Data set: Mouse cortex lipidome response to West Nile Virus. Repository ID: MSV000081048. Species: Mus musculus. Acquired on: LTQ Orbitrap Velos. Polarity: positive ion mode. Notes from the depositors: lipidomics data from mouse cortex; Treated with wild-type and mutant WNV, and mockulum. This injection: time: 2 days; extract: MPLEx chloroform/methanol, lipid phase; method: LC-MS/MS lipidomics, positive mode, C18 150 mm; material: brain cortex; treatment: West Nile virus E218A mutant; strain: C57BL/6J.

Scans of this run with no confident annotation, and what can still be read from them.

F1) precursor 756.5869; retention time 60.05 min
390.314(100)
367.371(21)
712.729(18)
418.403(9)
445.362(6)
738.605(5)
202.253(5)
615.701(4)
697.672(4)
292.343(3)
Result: A weak lead: PE 38:1, C43H84NO8P, [M+H-H2O]+.
Peak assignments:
- m/z 418.403 C28H52NO+

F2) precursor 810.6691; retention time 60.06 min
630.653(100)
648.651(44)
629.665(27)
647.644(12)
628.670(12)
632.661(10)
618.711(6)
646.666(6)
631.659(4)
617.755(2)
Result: Best ion formula, uncertain: C48H90NO8+. The selected precursor is its M+2 isotope peak.

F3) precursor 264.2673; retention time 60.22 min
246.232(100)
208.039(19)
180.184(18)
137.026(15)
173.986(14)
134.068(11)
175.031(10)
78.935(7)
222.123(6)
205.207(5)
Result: Best ion formula, uncertain: C18H34N+. Another ion of the same compound would help confirm this.

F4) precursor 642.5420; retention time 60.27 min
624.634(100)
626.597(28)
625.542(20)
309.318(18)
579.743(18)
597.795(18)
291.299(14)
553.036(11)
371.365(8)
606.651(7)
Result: Best ion formula, uncertain: C41H72NO4+.

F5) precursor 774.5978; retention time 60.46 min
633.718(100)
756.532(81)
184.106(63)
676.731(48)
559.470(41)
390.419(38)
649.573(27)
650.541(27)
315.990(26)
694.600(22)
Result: Best ion formula, uncertain: C43H85NO8P+. A better scan would help confirm this.

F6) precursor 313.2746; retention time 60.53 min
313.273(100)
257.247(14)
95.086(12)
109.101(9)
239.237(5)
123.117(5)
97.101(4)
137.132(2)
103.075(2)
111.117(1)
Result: Likely the lipid MG 16:0 (C19H38O4, [M+H-H2O]+).
Peak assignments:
- m/z 313.273 precursor
- m/z 257.247 C16H33O2+ (C3H4O lost)
- m/z 239.237 C16H31O+ (C3H6O2 lost)
- m/z 137.132 C10H17+
- m/z 123.117 C9H15+
- m/z 111.117 C8H15+
- m/z 109.101 C8H13+
- m/z 103.075 C5H11O2+
- m/z 97.101 C7H13+
- m/z 95.086 C7H11+

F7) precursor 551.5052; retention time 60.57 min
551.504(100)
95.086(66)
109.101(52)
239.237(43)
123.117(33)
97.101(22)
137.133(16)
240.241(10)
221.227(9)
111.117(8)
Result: Composition C35H67O4+; not identified further. Likely class: Glycerolipids.
Peak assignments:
- m/z 551.504 precursor
- m/z 239.237 C16H31O+
- m/z 221.227 C16H29+
- m/z 137.133 C10H17+
- m/z 123.117 C9H15+
- m/z 111.117 C8H15+
- m/z 109.101 C8H13+
- m/z 97.101 C7H13+
- m/z 95.086 C7H11+

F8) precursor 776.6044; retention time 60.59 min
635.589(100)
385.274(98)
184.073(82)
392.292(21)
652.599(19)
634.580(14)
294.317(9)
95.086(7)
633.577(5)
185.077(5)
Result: Best ion formula, uncertain: C43H85NO8P+. The selected precursor is its M+2 isotope peak.

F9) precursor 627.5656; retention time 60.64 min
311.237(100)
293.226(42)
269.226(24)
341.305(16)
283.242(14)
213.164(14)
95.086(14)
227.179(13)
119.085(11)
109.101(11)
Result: Candidate ion formulas, none certain: C37H75N2O5+ 0.48. By mass alone: 119.085 C9H11+, 109.101 C8H13+, 95.086 C7H11+.

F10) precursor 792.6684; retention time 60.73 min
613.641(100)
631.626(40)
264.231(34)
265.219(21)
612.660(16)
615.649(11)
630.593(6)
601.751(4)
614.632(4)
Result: Composition C48H90NO7+; not identified further. A better scan would help confirm this.

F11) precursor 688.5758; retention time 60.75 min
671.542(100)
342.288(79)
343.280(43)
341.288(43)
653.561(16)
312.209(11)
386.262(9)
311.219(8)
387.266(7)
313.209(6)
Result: Best ion formula, uncertain: C43H76NO5+. The selected precursor is its M+2 isotope peak.

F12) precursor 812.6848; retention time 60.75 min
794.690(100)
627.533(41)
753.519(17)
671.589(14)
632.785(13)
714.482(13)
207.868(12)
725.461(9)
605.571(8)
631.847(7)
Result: Best ion formula, uncertain: C48H92NO8+. The selected precursor is its M+2 isotope peak.

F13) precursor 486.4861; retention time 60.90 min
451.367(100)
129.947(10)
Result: Best ion formula, uncertain: C30H64NO3+. Another ion of the same compound would help confirm this.

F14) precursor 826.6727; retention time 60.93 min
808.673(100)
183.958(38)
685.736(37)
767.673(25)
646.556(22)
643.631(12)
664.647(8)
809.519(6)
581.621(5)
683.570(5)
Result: Best ion formula, uncertain: C48H92NO9+.

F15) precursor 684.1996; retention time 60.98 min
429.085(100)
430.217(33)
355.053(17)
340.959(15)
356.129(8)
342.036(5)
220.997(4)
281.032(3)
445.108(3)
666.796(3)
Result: Likely siloxane background ion. A better scan would help confirm this.
